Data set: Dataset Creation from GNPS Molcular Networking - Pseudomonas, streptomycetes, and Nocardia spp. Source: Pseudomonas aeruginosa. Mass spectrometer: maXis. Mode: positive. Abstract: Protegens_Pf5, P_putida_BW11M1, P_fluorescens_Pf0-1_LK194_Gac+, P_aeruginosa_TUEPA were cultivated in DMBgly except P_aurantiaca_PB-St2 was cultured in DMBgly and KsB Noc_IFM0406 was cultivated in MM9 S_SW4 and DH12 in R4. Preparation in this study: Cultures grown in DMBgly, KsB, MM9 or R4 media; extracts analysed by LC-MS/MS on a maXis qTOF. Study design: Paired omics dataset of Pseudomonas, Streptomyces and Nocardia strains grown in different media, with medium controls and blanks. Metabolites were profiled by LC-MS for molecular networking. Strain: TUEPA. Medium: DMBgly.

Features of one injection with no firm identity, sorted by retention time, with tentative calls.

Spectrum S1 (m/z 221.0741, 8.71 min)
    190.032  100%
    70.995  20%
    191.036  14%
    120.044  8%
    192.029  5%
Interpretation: [M+H]+ of C11H12N2OS; a weak lead is 4-[4-(methylaminomethyl)-1,3-thiazol-2-yl]phenol, CNCc1csc(-c2ccc(O)cc2)n1 or something close to it.
Peak assignments: 70.995 = C3H3S+; 120.044 = C7H6NO+
Ranked candidates for C11H12N2OS [M+H]+: 4-[4-(methylaminomethyl)-1,3-thiazol-2-yl]phenol, CNCc1csc(-c2ccc(O)cc2)n1: 0.36; not listed: 0.64

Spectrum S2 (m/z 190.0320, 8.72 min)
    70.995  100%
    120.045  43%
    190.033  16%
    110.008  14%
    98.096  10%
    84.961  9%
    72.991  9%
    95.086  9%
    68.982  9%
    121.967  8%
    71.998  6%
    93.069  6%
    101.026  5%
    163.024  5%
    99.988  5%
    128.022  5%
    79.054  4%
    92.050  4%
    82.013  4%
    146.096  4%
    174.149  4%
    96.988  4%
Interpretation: Best ion formula, uncertain: C10H8NOS+. Possibly formed in the source.
Peak assignments: 70.995 = C3H3S+; 92.050 = C6H6N+ (C4H2OS lost); 120.045 = C7H6NO+ (C3H2S lost)

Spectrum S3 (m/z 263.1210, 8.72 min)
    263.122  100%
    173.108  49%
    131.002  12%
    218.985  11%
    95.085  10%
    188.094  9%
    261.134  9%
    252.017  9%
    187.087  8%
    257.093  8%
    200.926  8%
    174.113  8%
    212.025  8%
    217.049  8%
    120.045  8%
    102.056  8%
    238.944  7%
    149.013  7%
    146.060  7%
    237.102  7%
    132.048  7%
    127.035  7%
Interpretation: Low-mass fragments fit 173.108 C11H13N2+, 95.085 C7H11+. Candidate ion formulas, none certain: C14H19N2OS+ (score 0.35, explains 39%). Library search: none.

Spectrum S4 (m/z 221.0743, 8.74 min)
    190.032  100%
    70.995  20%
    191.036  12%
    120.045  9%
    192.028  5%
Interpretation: [M+H]+ of C11H12N2OS; a weak lead is 4-[4-(methylaminomethyl)-1,3-thiazol-2-yl]phenol, CNCc1csc(-c2ccc(O)cc2)n1 or something close to it.
Peak assignments: 70.995 = C3H3S+; 120.045 = C7H6NO+
Ranked candidates for C11H12N2OS [M+H]+: 4-[4-(methylaminomethyl)-1,3-thiazol-2-yl]phenol, CNCc1csc(-c2ccc(O)cc2)n1: 0.36; not listed: 0.64

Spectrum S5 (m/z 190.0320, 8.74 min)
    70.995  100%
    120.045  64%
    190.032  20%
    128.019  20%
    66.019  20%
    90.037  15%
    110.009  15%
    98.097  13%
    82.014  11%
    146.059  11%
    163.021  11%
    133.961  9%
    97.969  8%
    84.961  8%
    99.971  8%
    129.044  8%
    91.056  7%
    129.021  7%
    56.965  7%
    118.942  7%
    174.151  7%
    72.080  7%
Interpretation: Best ion formula, uncertain: C10H8NOS+. Possibly formed in the source.
Peak assignments: 70.995 = C3H3S+; 97.969 = C3NOS+ (C7H8 lost); 120.045 = C7H6NO+ (C3H2S lost); 146.059 = C9H8NO+ (CS lost); 163.021 = C9H7OS+ (HCN lost)

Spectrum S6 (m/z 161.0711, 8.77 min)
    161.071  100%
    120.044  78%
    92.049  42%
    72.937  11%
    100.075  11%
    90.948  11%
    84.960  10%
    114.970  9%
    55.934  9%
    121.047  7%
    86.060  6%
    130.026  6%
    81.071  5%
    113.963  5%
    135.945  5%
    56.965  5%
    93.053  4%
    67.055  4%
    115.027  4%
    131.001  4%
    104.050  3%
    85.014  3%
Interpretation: Best ion formula, uncertain: C9H9N2O+.
Peak assignments: 67.055 = C5H7+ (C4H2N2O lost); 92.049 = C6H6N+ (C3H3NO lost); 104.050 = C7H6N+ (C2H3NO lost); 120.044 = C7H6NO+ (C2H3N lost); 161.071 = precursor
Ranked candidates for C9H8N2O [M+H]+: 2-methylquinazolin-4-ol, Cc1nc(=O)c2ccccc2[nH]1: 0.10; not listed: 0.90

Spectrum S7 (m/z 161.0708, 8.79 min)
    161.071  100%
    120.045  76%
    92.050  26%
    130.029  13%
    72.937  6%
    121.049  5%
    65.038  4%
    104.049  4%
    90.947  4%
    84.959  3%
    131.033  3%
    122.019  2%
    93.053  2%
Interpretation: Composition C9H9N2O+; not identified further. This scan alone may not settle the call.
Peak assignments: 65.038 = C5H5+ (C4H4N2O lost); 92.050 = C6H6N+ (C3H3NO lost); 104.049 = C7H6N+ (C2H3NO lost); 120.045 = C7H6NO+ (C2H3N lost); 161.071 = precursor

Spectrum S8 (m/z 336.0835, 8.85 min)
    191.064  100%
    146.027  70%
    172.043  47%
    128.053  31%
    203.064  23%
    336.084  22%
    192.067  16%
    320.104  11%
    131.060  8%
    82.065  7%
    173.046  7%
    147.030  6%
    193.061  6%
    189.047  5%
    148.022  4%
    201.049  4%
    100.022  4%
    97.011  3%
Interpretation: Low-mass fragments fit 131.060 C8H7N2+, 82.065 C5H8N+. Candidate ion formulas, none certain: C15H18N3O2S2+ (score 0.25, explains 70%). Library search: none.

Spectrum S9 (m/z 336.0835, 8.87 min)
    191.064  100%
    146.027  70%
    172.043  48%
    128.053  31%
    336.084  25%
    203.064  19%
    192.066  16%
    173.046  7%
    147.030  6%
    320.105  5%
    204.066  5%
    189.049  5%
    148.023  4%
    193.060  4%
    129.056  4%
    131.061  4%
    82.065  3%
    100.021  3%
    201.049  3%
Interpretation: Candidate ion formulas, none certain: C15H18N3O2S2+ (score 0.27, explains 76%). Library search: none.

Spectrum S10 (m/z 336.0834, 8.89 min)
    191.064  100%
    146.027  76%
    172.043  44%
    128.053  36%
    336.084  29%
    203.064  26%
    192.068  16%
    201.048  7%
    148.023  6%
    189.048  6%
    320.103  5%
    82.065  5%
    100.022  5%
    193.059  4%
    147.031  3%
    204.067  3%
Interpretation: Candidate ion formulas, none certain: C15H18N3O2S2+ (score 0.46, explains 88%). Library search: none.

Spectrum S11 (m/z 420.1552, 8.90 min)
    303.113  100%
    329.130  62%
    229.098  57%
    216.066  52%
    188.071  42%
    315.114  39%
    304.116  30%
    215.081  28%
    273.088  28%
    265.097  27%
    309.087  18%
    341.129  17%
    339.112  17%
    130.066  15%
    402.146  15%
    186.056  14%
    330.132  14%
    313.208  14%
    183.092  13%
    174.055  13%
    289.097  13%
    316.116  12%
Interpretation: Likely formula C23H21N3O5 ([M+H]+, ion C23H22N3O5+).
Peak assignments: 174.055 = C10H8NO2+; 183.092 = C12H11N2+; 186.056 = C11H8NO2+; 188.071 = C11H10NO2+; 215.081 = C12H11N2O2+; 216.066 = C12H10NO3+; 229.098 = C13H13N2O2+; 265.097 = C16H13N2O2+; 273.088 = C14H13N2O4+; 289.097 = C18H13N2O2+; 303.113 = C19H15N2O2+; 309.087 = C17H13N2O4+; 315.114 = C20H15N2O2+; 329.130 = C21H17N2O2+ (C2H5NO3 lost); 339.112 = C22H15N2O2+ (CH7NO3 lost); 341.129 = C22H17N2O2+ (CH5NO3 lost); 402.146 = C23H20N3O4+ (H2O lost)

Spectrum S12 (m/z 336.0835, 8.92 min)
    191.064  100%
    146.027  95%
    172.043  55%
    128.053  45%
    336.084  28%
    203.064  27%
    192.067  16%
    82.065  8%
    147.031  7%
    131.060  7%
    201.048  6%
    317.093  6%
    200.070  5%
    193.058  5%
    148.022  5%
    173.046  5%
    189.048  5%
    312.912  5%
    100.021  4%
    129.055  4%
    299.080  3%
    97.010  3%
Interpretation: Low-mass fragments fit 131.060 C8H7N2+, 82.065 C5H8N+. Candidate ion formulas, none certain: C15H18N3O2S2+ (score 0.38, explains 75%). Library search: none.

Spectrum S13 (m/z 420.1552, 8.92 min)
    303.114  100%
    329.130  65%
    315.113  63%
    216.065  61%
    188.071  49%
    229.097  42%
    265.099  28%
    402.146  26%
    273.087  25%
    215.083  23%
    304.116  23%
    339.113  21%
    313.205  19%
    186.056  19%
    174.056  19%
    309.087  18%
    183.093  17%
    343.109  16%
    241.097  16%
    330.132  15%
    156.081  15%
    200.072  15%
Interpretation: Likely formula C23H21N3O5 ([M+H]+, ion C23H22N3O5+).
Peak assignments: 156.081 = C11H10N+; 174.056 = C10H8NO2+; 183.093 = C12H11N2+; 188.071 = C11H10NO2+; 200.072 = C12H10NO2+; 216.065 = C12H10NO3+; 229.097 = C13H13N2O2+; 241.097 = C14H13N2O2+; 273.087 = C14H13N2O4+; 303.114 = C19H15N2O2+; 309.087 = C17H13N2O4+; 315.113 = C20H15N2O2+; 329.130 = C21H17N2O2+ (C2H5NO3 lost); 339.113 = C22H15N2O2+ (CH7NO3 lost); 343.109 = C21H15N2O3+ (C2H7NO2 lost); 402.146 = C23H20N3O4+ (H2O lost)

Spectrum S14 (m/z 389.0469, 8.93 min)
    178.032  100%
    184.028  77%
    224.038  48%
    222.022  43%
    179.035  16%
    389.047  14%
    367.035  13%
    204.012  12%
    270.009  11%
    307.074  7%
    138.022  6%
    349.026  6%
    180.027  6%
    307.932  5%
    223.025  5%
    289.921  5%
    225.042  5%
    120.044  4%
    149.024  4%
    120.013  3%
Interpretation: Candidate ion formulas, none certain: C10H15N4NaO9P+ (score 0.28, explains 82%). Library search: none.

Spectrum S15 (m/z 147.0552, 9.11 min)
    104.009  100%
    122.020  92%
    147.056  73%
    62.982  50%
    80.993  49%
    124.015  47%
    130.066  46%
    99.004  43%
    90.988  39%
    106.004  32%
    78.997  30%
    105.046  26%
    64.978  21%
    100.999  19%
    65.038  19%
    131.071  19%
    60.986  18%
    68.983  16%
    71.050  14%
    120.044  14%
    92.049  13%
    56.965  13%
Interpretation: Likely formula C8H6N2O ([M+H]+, ion C8H7N2O+). Some main peaks are unassigned, so the spectrum may be mixed.

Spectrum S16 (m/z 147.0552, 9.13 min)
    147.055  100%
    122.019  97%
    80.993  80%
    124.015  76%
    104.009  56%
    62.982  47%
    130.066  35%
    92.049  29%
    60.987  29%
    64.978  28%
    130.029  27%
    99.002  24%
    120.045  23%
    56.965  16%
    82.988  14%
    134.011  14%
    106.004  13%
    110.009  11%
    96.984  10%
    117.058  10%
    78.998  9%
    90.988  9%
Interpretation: Likely formula C8H6N2O ([M+H]+, ion C8H7N2O+). Some main peaks are unassigned, so the spectrum may be mixed.

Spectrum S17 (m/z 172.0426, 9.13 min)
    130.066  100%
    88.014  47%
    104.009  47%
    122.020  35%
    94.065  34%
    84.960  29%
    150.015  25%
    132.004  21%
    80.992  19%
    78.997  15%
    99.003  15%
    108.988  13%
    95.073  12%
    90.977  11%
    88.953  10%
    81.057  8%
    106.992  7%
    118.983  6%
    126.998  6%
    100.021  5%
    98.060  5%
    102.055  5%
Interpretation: Best ion formula, uncertain: C7H10NO2S+. This spectrum alone may not be enough to confirm it. Some main peaks are unassigned, so the spectrum may be mixed.

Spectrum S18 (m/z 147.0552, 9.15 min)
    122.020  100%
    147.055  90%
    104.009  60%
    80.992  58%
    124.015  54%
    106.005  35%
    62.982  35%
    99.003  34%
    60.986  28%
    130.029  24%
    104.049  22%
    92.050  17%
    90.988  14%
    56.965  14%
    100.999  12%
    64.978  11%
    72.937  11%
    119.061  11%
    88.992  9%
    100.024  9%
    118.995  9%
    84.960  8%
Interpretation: Likely formula C8H6N2O ([M+H]+, ion C8H7N2O+). Some main peaks are unassigned, so the spectrum may be mixed.

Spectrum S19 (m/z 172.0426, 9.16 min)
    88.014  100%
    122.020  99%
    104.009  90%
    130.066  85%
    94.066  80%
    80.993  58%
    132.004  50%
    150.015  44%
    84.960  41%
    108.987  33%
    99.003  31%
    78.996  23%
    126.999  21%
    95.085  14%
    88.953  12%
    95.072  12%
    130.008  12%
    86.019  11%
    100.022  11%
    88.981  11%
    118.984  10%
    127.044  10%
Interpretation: Best ion formula, uncertain: C7H10NO2S+. This spectrum alone may not be enough to confirm it. Some main peaks are unassigned, so the spectrum may be mixed.

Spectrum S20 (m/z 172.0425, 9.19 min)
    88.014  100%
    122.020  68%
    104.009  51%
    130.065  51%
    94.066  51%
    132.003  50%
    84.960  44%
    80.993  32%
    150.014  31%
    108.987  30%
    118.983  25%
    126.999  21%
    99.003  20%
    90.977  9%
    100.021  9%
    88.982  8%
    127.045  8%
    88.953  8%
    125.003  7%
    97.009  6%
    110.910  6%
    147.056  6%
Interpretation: Best ion formula, uncertain: C7H10NO2S+. This spectrum alone may not be enough to confirm it. Some main peaks are unassigned, so the spectrum may be mixed.

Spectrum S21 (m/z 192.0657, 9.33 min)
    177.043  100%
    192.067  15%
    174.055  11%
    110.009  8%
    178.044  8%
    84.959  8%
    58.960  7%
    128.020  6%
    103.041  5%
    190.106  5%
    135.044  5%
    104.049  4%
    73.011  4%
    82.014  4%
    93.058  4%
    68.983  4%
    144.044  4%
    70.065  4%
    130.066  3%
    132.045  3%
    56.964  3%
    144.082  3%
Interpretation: Likely formula C10H9NO3 ([M+H]+, ion C10H10NO3+).
Peak assignments: 104.049 = C7H6N+ (C3H4O3 lost); 135.044 = C8H7O2+ (C2H3NO lost); 174.055 = C10H8NO2+ (H2O lost); 177.043 = C9H7NO3+•; 192.067 = precursor

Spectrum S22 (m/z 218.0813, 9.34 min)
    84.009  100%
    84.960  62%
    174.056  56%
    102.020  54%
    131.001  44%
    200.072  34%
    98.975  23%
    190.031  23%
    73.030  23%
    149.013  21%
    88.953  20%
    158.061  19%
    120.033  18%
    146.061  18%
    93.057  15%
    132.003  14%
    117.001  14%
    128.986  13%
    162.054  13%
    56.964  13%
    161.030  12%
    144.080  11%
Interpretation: Best ion formula, uncertain: C12H12NO3+. This scan alone may not settle the call.
